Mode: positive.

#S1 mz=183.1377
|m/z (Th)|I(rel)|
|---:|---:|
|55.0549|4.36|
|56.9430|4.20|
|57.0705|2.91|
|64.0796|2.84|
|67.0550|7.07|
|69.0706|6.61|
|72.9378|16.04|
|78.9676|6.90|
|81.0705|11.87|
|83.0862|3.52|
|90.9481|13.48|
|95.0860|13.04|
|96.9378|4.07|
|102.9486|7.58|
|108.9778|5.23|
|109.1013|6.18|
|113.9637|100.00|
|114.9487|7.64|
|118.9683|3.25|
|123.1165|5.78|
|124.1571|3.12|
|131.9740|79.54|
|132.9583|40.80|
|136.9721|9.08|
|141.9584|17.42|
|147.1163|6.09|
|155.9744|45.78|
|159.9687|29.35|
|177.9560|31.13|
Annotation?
Tentative composition C11H19O2+. This ion alone may not settle the call. Much of the strong signal is not assigned to this ion. Elutes at 34.3 min.

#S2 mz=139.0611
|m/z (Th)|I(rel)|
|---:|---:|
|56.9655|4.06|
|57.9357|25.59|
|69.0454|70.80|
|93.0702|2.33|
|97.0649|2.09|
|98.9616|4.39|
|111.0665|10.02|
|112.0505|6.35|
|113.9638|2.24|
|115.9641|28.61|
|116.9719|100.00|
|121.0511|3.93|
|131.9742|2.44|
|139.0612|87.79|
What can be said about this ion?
Mass differences fit CO to 111.0665. Low-mass fragments fit 112.0505 C4H6N3O+, 111.0665 C4H7N4+. Elutes at 32.4 min.

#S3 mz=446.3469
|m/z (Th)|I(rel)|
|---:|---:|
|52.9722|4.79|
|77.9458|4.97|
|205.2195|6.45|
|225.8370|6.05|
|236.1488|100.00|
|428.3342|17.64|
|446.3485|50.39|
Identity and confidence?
Tentative composition C24H48NO6+. Confidence 0.82. Elutes at 31.4 min.
Fragment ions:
236.1488: C10H22NO5+
446.3485: C24H48NO6+ (precursor)

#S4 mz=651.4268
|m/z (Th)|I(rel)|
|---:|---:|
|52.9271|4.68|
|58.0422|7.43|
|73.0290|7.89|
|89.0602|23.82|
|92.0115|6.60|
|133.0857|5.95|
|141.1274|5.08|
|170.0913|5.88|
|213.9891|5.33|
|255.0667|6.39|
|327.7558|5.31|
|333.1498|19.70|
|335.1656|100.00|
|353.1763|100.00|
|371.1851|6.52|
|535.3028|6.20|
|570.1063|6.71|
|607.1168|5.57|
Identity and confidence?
Low-mass fragments fit 141.1274 C9H17O+, 133.0857 C6H13O3+, 89.0602 C4H9O2+, 73.0290 C3H5O2+. Often a marker: 89.0602 (polyethylene glycol unit); isomers are possible. Elutes at 33.6 min.

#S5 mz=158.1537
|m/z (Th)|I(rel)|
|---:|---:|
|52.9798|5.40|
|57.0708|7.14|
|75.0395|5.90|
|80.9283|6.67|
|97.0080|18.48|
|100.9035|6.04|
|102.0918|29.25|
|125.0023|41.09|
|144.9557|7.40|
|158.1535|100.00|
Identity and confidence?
Ion C9H20NO+, likely [M+H]+ of C9H19NO; structure open. Elutes at 30.6 min.

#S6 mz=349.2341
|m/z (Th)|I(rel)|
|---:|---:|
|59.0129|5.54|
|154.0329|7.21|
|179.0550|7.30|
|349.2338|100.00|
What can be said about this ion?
Ion formula C19H34NaO4+; adduct and structure open. This ion alone may not settle the call. Elutes at 31.8 min.

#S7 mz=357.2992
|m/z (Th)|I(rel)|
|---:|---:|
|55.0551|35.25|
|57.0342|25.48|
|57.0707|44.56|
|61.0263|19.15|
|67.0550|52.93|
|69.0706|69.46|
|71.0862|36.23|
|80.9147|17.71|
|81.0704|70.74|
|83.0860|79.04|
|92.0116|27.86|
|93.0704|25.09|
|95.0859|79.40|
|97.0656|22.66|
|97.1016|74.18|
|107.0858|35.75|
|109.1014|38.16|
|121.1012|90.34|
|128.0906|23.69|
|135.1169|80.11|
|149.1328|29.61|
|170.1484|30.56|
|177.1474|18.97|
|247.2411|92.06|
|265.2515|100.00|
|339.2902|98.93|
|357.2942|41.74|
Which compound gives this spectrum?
Ion formula C21H41O4+; adduct and structure open. Likely class: Glycerolipids. Confidence 1.00. Elutes at 33.2 min.
Fragment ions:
55.0551: C4H7+
57.0342: C3H5O+
57.0707: C4H9+
67.0550: C5H7+
69.0706: C5H9+
71.0862: C5H11+
81.0704: C6H9+
83.0860: C6H11+
93.0704: C7H9+
95.0859: C7H11+
97.0656: C6H9O+
97.1016: C7H13+
107.0858: C8H11+
109.1014: C8H13+
121.1012: C9H13+
135.1169: C10H15+
149.1328: C11H17+
339.2902: C21H39O3+ loss of H2O

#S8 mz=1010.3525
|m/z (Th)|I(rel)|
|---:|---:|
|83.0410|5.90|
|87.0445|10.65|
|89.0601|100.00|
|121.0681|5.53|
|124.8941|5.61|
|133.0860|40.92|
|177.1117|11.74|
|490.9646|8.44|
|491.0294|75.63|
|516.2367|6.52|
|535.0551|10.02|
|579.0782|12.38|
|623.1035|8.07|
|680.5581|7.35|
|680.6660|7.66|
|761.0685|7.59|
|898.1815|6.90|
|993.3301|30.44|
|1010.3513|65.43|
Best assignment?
Mass differences fit NH3 to 993.3301. Low-mass fragments fit 133.0860 C6H13O3+, 89.0601 C4H9O2+, 87.0445 C4H7O2+. Often a marker: 133.0860 (polyethylene glycol unit), 89.0601 (polyethylene glycol unit); isomers are possible. Elutes at 34.1 min.

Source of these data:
MS platform: Q Exactive
Method: iterative inclusion list acquisition
Material: sewage sludge
Title: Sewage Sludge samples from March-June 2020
